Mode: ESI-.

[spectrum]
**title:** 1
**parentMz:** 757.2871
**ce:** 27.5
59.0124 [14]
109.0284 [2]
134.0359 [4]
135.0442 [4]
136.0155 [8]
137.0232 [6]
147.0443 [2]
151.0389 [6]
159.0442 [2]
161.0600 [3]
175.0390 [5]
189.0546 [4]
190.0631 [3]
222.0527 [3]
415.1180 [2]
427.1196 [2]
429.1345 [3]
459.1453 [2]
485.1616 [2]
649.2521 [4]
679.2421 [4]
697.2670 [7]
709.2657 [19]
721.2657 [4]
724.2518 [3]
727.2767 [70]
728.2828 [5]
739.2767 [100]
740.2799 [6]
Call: Mass differences fit H2O to 739.2767, CH2O to 727.2767. No formula scored well. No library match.

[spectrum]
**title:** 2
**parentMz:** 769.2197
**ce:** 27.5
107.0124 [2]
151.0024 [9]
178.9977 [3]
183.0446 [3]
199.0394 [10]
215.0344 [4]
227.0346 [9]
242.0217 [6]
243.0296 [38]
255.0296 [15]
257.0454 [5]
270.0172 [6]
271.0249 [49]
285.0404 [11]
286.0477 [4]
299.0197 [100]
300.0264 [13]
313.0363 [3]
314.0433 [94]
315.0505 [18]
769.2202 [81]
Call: Tentatively COc1cc(-c2oc3cc(O)cc(O)c3c(=O)c2OC2OC(COC3OC(C)C(O)C(O)C3O)C(OC3OC(C)C(O)C(O)C3O)C(O)C2O)ccc1O or a related isomer (C34H42O20, [M-H]-). Class: Flavonoids.
Chance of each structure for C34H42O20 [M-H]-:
- Typhaneoside, COc1cc(-c2oc3cc(O)cc(O)c3c(=O)c2OC2OC(COC3OC(C)C(O)C(O)C3O)C(O)C(O)C2OC2OC(C)C(O)C(O)C2O)ccc1O, p=30%
- COc1cc(-c2oc3cc(O)cc(O)c3c(=O)c2OC2OC(COC3OC(C)C(O)C(O)C3OC3OC(C)C(O)C(O)C3O)C(O)C(O)C2O)ccc1O, p=8%
- COc1cc(-c2c(OC3OC(COC4OC(C)C(O)C(O)C4O)C(O)C(O)C3OC3OC(C)C(O)C(O)C3O)oc3c(O)cc(O)cc3c2=O)ccc1O, p=8%
- COc1cc(-c2oc3cc(O)cc(O)c3c(=O)c2OC2OC(COC3OC(C)C(O)C(O)C3O)C(OC3OC(C)C(O)C(O)C3O)C(O)C2O)ccc1O, p=6%
- COc1cc(-c2oc3cc(O)cc(O)c3c(=O)c2OC2(C3OC(C)C(O)C(O)C3O)OC(COC3OC(C)C(O)C(O)C3O)C(O)C(O)C2O)ccc1O, p=6%
- none of these, p=42%
Peak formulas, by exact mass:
- 199.0394 C12H7O3-
- 215.0344 C12H7O4-
- 227.0346 C13H7O4-
- 243.0296 C13H7O5-
- 257.0454 C14H9O5-
- 285.0404 C15H9O6-
- 314.0433 C16H10O7-•
- 315.0505 C16H11O7-
- 769.2202 precursor

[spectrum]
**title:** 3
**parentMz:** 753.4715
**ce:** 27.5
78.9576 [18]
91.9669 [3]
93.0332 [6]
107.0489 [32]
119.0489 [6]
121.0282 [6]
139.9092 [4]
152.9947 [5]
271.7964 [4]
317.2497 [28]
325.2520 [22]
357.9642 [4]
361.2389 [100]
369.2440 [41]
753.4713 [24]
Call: Tentative composition C41H70O10P-.
Peak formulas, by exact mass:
- 317.2497 C21H33O2-
- 325.2520 C16H38O4P-
- 361.2389 C22H33O4-
- 369.2440 C24H33O3-
- 753.4713 precursor

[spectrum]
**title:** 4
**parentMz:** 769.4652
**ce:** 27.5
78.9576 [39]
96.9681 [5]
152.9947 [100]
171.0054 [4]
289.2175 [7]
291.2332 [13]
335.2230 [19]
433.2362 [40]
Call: Likely formula C41H71O11P ([M-H]-, ion C41H70O11P-).

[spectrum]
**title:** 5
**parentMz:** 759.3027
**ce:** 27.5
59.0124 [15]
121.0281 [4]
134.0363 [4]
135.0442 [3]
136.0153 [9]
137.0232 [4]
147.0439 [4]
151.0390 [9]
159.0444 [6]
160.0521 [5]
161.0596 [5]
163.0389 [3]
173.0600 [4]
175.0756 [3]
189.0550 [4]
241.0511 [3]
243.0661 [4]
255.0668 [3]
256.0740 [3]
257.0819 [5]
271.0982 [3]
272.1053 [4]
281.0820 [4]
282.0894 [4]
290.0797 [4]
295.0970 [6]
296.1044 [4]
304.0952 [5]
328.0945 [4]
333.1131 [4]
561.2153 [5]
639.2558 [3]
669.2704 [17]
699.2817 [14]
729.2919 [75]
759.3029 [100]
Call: Mass differences fit CH2O to 729.2919, C2H4O2 to 699.2817. No formula scored well. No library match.

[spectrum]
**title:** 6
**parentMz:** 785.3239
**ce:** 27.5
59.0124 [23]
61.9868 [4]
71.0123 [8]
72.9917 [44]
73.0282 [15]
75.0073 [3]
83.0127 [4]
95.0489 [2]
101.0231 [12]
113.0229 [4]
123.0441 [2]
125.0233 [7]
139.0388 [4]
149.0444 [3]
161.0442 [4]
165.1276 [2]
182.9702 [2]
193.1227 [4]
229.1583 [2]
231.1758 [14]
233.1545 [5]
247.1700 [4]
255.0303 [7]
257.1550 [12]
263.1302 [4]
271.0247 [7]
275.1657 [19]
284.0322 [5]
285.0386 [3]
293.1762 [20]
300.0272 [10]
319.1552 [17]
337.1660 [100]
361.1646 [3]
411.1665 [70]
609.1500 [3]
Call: Tentative composition C37H53O18-.
Peak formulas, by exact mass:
- 231.1758 C16H23O-
- 233.1545 C15H21O2-
- 257.1550 C17H21O2-
- 275.1657 C17H23O3-
- 293.1762 C17H25O4-
- 319.1552 C18H23O5-
- 337.1660 C18H25O6-
- 411.1665 C20H27O9-

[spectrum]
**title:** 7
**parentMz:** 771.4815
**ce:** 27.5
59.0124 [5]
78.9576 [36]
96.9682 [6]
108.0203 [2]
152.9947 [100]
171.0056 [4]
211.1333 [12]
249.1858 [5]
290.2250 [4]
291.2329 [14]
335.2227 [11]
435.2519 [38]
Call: Likely formula C41H73O11P ([M-H]-, ion C41H72O11P-).

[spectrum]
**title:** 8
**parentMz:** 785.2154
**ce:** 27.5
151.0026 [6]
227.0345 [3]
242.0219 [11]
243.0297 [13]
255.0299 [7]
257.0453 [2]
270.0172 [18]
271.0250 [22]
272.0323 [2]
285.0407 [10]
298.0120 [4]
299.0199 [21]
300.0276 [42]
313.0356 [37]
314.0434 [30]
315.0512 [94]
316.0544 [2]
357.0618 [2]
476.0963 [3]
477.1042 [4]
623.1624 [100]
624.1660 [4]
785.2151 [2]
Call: Tentatively COc1cc(-c2oc3cc(OC4OC(COC5OC(C)C(O)C(O)C5O)C(O)C(O)C4O)cc(O)c3c(=O)c2OC2OC(CO)C(O)C(O)C2O)ccc1O or a related isomer (C34H42O21, [M-H]-).
Peak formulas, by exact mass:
- 243.0297 C13H7O5-
- 285.0407 C15H9O6-
- 300.0276 C15H8O7-•
- 313.0356 C16H9O7-
- 314.0434 C16H10O7-•
- 315.0512 C16H11O7-
- 623.1624 C28H31O16-
- 785.2151 precursor

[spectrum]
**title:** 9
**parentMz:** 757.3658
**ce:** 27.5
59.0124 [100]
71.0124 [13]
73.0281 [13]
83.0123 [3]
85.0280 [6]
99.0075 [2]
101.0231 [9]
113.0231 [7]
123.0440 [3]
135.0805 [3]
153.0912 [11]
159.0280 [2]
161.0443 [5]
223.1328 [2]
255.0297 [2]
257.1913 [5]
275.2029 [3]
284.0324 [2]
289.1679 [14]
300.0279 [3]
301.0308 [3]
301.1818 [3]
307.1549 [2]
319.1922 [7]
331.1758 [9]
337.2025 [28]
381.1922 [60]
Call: The ion is C37H57O16-.

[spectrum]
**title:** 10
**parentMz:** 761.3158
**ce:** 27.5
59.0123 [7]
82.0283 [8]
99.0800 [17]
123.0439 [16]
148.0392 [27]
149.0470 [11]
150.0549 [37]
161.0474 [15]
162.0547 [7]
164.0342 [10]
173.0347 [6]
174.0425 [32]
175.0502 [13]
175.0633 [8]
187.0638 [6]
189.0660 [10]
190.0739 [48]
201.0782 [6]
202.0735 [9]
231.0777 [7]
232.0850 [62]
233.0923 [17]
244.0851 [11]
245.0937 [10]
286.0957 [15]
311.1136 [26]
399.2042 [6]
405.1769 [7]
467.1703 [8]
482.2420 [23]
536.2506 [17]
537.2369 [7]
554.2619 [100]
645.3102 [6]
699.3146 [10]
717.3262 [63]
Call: Mass differences fit CO2 to 717.3262. By mass alone: 174.0425 C7H4N5O-, 149.0470 C6H5N4O-. No formula scored well. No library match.

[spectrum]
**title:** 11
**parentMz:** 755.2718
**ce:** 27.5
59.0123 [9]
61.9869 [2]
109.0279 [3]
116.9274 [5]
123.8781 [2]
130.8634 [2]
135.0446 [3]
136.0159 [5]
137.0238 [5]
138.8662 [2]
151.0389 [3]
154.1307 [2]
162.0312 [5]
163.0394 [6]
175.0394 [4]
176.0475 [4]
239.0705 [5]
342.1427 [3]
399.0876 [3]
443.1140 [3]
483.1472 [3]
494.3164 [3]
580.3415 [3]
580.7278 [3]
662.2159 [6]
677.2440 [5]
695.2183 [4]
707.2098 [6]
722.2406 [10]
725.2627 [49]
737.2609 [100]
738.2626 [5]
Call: Mass differences fit H2O to 737.2609, CH2O to 725.2627. No formula scored well. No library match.

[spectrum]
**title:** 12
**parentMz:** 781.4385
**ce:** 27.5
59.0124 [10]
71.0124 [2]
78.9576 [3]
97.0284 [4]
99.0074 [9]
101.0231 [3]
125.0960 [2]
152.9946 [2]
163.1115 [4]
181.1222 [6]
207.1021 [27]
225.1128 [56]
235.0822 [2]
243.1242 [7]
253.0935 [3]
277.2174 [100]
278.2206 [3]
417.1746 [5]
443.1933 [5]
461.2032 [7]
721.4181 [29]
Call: Tentative composition C41H65O14-.
Peak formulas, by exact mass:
- 207.1021 C12H15O3-
- 225.1128 C12H17O4-
- 243.1242 C12H19O5-
- 277.2174 C18H29O2-
- 443.1933 C21H31O10-
- 461.2032 C21H33O11-
- 721.4181 C39H61O12- (C2H4O2 lost)

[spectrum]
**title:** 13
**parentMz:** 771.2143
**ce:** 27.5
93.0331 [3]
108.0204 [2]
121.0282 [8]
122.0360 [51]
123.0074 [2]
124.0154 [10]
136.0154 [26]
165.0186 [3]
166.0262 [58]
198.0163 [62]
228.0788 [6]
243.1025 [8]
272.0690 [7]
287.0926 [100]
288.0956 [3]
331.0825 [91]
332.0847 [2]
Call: By mass alone: 166.0262 C6H4N3O3-, 122.0360 C5H4N3O-. No formula scored well. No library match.

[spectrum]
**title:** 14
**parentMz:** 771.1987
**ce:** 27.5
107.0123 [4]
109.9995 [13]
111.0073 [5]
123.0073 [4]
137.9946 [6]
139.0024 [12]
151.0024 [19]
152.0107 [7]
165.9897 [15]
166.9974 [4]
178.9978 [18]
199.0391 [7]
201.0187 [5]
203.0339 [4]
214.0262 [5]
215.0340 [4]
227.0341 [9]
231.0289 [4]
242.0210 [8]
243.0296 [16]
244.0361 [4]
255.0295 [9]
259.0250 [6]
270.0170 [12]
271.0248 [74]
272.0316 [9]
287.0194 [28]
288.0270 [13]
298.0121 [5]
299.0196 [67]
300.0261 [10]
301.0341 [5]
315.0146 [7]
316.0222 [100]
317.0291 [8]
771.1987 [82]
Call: Tentatively Myricetin 3-(2G-rhamnosylrutinoside), CC1OC(OCC2OC(Oc3c(-c4cc(O)c(O)c(O)c4)oc4cc(O)cc(O)c4c3=O)C(OC3OC(C)C(O)C(O)C3O)C(O)C2O)C(O)C(O)C1O or a related isomer (C33H40O21, [M-H]-).
Peak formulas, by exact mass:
- 243.0296 C13H7O5-
- 259.0250 C13H7O6-
- 288.0270 C14H8O7-•
- 316.0222 C15H8O8-•
- 771.1987 precursor

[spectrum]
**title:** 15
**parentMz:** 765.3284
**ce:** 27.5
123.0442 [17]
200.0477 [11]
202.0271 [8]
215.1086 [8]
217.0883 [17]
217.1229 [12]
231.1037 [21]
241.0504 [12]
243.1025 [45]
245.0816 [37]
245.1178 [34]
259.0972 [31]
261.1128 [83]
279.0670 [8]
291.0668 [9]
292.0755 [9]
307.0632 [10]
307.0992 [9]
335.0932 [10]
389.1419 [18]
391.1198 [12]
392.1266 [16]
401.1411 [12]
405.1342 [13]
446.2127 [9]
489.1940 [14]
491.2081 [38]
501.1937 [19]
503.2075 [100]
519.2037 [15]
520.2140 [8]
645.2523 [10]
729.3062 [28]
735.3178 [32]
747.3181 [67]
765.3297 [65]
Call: Mass differences fit H2O to 747.3181, CH2O to 735.3178. No formula scored well. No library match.

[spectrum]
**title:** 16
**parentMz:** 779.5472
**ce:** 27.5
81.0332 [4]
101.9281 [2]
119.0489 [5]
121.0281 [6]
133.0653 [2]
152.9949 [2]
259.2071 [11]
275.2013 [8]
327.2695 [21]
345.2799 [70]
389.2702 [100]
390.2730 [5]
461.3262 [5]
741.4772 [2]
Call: Tentative composition C48H75O8-.
Peak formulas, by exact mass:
- 259.2071 C18H27O-
- 275.2013 C18H27O2-
- 327.2695 C23H35O-
- 345.2799 C23H37O2-
- 389.2702 C24H37O4-

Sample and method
Species named by the depositors: Ginkgo biloba
Instrument: Q Exactive
Title: Reference metabolome of Ginkgo biloba, several tissues, redundant spectra removed
